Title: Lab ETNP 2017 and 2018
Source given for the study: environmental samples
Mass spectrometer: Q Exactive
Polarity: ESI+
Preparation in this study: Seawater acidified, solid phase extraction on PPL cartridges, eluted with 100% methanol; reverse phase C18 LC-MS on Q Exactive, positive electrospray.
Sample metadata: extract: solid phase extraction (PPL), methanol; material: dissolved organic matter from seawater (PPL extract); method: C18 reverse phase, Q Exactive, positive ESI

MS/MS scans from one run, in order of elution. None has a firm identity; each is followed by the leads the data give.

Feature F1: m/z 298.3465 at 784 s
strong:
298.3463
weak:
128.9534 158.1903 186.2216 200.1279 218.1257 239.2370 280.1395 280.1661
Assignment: Ion formula C20H44N+; adduct and structure open.

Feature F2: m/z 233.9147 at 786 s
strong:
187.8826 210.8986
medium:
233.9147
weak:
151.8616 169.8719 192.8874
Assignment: Likely inorganic or metal-containing ion. (p = 0.80)

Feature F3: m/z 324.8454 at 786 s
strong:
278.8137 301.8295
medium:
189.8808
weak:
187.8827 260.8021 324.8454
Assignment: Likely inorganic or metal-containing ion. (p = 0.80)
